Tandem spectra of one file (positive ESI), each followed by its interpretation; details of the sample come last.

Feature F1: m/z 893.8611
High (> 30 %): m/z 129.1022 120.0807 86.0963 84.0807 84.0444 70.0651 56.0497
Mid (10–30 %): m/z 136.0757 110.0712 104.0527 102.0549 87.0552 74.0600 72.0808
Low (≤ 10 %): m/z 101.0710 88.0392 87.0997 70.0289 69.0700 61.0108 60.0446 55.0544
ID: By mass alone: 136.0757 C8H10NO+, 110.0712 C5H8N3+, 102.0549 C4H8NO2+, 101.0710 C4H9N2O+, 87.0552 C3H7N2O+, 86.0963 C5H12N+, 84.0807 C5H10N+, 84.0444 C4H6NO+, 74.0600 C3H8NO+, 72.0808 C4H10N+, 70.0651 C4H8N+, 70.0289 C3H4NO+, 69.0700 C5H9+, 60.0446 C2H6NO+, 56.0497 C3H6N+. Possible markers: 110.0712 (histidine immonium), 86.0963 (leucine or isoleucine immonium), 84.0807 (lysine or pipecolate immonium). Formula: undetermined. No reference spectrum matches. Retention time: 5.3 min.

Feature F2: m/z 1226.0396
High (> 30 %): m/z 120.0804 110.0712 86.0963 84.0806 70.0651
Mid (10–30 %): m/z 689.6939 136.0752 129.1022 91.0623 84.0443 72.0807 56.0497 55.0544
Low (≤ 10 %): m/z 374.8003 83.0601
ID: By mass alone: 110.0712 C5H8N3+, 86.0963 C5H12N+, 84.0806 C5H10N+, 84.0443 C4H6NO+, 83.0601 C4H7N2+, 72.0807 C4H10N+, 70.0651 C4H8N+, 56.0497 C3H6N+, 55.0544 C4H7+. Possible markers: 110.0712 (histidine immonium), 86.0963 (leucine or isoleucine immonium), 84.0806 (lysine or pipecolate immonium). Formula: undetermined. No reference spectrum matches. Retention time: 5.3 min.

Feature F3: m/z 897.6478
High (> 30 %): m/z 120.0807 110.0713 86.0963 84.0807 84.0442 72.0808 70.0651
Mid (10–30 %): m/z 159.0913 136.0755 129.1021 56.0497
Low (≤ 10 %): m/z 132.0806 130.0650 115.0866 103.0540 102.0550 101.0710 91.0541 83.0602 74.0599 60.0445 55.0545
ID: By mass alone: 159.0913 C10H11N2+, 136.0755 C8H10NO+, 132.0806 C9H10N+, 130.0650 C9H8N+, 110.0713 C5H8N3+, 103.0540 C8H7+, 102.0550 C4H8NO2+, 101.0710 C4H9N2O+, 91.0541 C7H7+, 86.0963 C5H12N+, 84.0807 C5H10N+, 84.0442 C4H6NO+, 83.0602 C4H7N2+, 74.0599 C3H8NO+, 72.0808 C4H10N+, 70.0651 C4H8N+, 56.0497 C3H6N+, 55.0545 C4H7+. Possible markers: 136.0755 (tyrosine immonium), 110.0713 (histidine immonium), 86.0963 (leucine or isoleucine immonium). Formula: undetermined. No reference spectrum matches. Retention time: 5.3 min.

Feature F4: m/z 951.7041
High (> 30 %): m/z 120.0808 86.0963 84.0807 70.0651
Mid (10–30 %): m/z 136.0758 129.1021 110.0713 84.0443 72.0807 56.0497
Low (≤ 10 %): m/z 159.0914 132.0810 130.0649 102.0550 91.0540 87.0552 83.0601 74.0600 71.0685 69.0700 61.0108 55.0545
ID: By mass alone: 159.0914 C10H11N2+, 136.0758 C8H10NO+, 130.0649 C9H8N+, 110.0713 C5H8N3+, 102.0550 C4H8NO2+, 91.0540 C7H7+, 86.0963 C5H12N+, 84.0807 C5H10N+, 84.0443 C4H6NO+, 83.0601 C4H7N2+, 74.0600 C3H8NO+, 72.0807 C4H10N+, 70.0651 C4H8N+, 69.0700 C5H9+, 56.0497 C3H6N+, 55.0545 C4H7+. Possible markers: 136.0758 (tyrosine immonium), 110.0713 (histidine immonium), 86.0963 (leucine or isoleucine immonium). Formula: undetermined. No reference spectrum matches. Retention time: 5.3 min.

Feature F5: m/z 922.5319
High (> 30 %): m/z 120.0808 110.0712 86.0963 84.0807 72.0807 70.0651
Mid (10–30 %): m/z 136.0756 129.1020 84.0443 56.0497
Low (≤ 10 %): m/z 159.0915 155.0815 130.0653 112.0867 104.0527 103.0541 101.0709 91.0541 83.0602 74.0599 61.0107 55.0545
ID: By mass alone: 159.0915 C10H11N2+, 136.0756 C8H10NO+, 130.0653 C9H8N+, 110.0712 C5H8N3+, 103.0541 C8H7+, 91.0541 C7H7+, 86.0963 C5H12N+, 84.0807 C5H10N+, 84.0443 C4H6NO+, 74.0599 C3H8NO+, 72.0807 C4H10N+, 70.0651 C4H8N+, 56.0497 C3H6N+, 55.0545 C4H7+. Possible markers: 136.0756 (tyrosine immonium), 110.0712 (histidine immonium), 86.0963 (leucine or isoleucine immonium). Formula: undetermined. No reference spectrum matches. Retention time: 5.3 min.

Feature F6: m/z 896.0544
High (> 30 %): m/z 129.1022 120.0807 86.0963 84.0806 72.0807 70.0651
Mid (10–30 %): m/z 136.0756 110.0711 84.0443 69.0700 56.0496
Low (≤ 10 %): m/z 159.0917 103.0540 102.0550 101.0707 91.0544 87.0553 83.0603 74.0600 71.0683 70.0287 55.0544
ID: By mass alone: 159.0917 C10H11N2+, 136.0756 C8H10NO+, 110.0711 C5H8N3+, 102.0550 C4H8NO2+, 101.0707 C4H9N2O+, 91.0544 C7H7+, 87.0553 C3H7N2O+, 86.0963 C5H12N+, 84.0806 C5H10N+, 84.0443 C4H6NO+, 83.0603 C4H7N2+, 74.0600 C3H8NO+, 72.0807 C4H10N+, 70.0651 C4H8N+, 69.0700 C5H9+, 56.0496 C3H6N+, 55.0544 C4H7+. Possible markers: 136.0756 (tyrosine immonium), 110.0711 (histidine immonium), 86.0963 (leucine or isoleucine immonium). Formula: undetermined. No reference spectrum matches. Retention time: 5.3 min.

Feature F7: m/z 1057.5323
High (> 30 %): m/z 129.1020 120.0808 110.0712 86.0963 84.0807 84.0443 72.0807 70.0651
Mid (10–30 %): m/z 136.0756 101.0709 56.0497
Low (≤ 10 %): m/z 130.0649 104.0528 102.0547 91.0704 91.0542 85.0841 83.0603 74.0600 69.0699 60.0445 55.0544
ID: By mass alone: 136.0756 C8H10NO+, 130.0649 C9H8N+, 110.0712 C5H8N3+, 102.0547 C4H8NO2+, 101.0709 C4H9N2O+, 91.0542 C7H7+, 86.0963 C5H12N+, 84.0807 C5H10N+, 84.0443 C4H6NO+, 83.0603 C4H7N2+, 74.0600 C3H8NO+, 72.0807 C4H10N+, 70.0651 C4H8N+, 69.0699 C5H9+, 60.0445 C2H6NO+, 56.0497 C3H6N+, 55.0544 C4H7+. Possible markers: 110.0712 (histidine immonium), 86.0963 (leucine or isoleucine immonium), 84.0807 (lysine or pipecolate immonium). Formula: undetermined. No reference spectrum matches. Retention time: 5.3 min.

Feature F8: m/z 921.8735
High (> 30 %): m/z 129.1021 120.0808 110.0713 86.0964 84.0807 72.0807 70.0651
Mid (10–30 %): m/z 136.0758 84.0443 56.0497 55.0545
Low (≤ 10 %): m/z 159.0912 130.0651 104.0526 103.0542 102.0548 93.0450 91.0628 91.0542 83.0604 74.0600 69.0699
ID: By mass alone: 159.0912 C10H11N2+, 136.0758 C8H10NO+, 130.0651 C9H8N+, 110.0713 C5H8N3+, 103.0542 C8H7+, 102.0548 C4H8NO2+, 93.0450 C5H5N2+, 91.0542 C7H7+, 86.0964 C5H12N+, 84.0807 C5H10N+, 84.0443 C4H6NO+, 83.0604 C4H7N2+, 74.0600 C3H8NO+, 72.0807 C4H10N+, 70.0651 C4H8N+, 69.0699 C5H9+, 56.0497 C3H6N+, 55.0545 C4H7+. Possible markers: 136.0758 (tyrosine immonium), 110.0713 (histidine immonium), 86.0964 (leucine or isoleucine immonium). Formula: undetermined. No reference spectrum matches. Retention time: 5.3 min.

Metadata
Organism: Mus musculus
Acquired on: Q Exactive
Study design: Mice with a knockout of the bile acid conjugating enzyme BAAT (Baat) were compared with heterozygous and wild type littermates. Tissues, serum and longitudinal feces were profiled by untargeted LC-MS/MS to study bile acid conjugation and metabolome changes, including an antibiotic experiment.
Material: liver
Extract: 70% methanol
Project: BAAT knockout mouse metabolome
Keywords: Mouse, bile acid, BAAT
